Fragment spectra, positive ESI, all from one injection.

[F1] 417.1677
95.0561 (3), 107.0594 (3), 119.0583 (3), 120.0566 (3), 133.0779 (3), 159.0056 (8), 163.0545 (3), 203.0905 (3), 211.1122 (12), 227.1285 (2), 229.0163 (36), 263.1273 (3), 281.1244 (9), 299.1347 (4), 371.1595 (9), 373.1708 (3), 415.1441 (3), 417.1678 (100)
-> By mass alone: 163.0545 C13H7+. Eluted at 208 s.

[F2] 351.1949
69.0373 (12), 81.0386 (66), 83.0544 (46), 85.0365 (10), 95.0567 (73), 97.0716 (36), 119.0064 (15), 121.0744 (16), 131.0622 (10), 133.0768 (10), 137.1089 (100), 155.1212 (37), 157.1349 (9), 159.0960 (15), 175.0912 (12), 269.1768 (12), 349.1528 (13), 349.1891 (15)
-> Not annotated. Eluted at 220 s.

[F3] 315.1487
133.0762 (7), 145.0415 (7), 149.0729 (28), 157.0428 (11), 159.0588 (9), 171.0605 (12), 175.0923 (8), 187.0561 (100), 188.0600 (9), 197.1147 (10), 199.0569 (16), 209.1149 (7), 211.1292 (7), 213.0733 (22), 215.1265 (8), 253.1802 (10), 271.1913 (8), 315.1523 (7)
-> By mass alone: 133.0762 C8H9N2+. Eluted at 246 s.

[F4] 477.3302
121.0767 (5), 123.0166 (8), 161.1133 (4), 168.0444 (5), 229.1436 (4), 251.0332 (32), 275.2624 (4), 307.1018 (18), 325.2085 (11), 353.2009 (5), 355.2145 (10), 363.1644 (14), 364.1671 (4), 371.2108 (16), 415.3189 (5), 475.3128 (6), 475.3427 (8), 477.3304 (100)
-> Not annotated. Eluted at 345 s.

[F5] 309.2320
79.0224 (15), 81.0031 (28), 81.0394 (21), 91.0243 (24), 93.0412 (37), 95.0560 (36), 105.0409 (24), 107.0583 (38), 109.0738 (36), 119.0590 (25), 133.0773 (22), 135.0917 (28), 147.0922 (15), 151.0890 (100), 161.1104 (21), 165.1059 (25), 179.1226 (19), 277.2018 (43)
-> By mass alone: 135.0917 C8H11N2+. Eluted at 348 s.

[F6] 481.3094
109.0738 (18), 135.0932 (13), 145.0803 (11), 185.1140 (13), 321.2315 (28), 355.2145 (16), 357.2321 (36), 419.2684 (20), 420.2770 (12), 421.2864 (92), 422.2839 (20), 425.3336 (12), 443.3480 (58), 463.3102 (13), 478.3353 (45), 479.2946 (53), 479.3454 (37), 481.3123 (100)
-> Neutral losses: C2H4O2 to 421.2864. Eluted at 363 s.

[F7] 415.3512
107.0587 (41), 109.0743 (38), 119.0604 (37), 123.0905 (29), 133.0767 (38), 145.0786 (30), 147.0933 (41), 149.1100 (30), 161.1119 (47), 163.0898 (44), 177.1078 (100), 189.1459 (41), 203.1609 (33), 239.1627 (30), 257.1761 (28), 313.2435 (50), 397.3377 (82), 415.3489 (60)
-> By mass alone: 119.0604 C7H7N2+. Eluted at 377 s.

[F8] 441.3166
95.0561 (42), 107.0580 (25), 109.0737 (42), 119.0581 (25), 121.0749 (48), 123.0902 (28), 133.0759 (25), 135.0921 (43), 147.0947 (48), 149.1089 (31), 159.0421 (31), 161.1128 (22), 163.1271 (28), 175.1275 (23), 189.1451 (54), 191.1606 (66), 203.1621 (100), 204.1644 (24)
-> By mass alone: 135.0921 C8H11N2+, 133.0759 C8H9N2+. Eluted at 384 s.

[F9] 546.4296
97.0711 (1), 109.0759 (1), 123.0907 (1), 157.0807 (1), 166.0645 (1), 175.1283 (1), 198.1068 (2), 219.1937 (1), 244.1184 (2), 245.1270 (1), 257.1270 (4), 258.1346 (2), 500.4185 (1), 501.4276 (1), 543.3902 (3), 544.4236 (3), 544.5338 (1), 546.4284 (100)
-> By mass alone: 109.0759 C6H9N2+. Eluted at 419 s.

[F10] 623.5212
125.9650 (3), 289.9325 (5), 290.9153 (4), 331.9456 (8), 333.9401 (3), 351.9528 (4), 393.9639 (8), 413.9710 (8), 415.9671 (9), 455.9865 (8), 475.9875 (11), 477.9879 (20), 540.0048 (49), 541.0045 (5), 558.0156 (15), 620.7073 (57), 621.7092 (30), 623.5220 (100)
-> Reads as inorganic or metal-containing ion. Eluted at 520 s.

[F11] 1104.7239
216.9052 (3), 226.9369 (2), 264.2615 (2), 265.2397 (2), 300.2769 (5), 646.6169 (4), 664.6271 (7), 665.6301 (5), 680.6550 (7, C43H86NO4+), 682.6350 (100, C42H84NO5+), 683.6379 (51), 684.6432 (11)
-> Tentatively MIPC-D (C24), CCCCCCCCCCCCCCCCCCCCCC(O)C(O)C(=O)NC(COP(=O)(O)OC1C(O)C(O)C(O)C(O)C1OC1OC(CO)C(O)C(O)C1O)C(O)C(O)CCCCCCCCCCCCCC or a related isomer (C54H106NO19P, [M+H]+). Eluted at 562 s.
Candidates for C54H106NO19P [M+H]+, with the chance of each: MIPC-D (C24), CCCCCCCCCCCCCCCCCCCCCC(O)C(O)C(=O)NC(COP(=O)(O)OC1C(O)C(O)C(O)C(O)C1OC1OC(CO)C(O)C(O)C1O)C(O)C(O)CCCCCCCCCCCCCC (10%); not listed (90%)

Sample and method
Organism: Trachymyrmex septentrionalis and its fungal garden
Acquired on: impact HD
Extract: dichloromethane:methanol 2:1
Material: fungus garden
Latitude and longitude as deposited: 34.59 N, 78.45 W
Study: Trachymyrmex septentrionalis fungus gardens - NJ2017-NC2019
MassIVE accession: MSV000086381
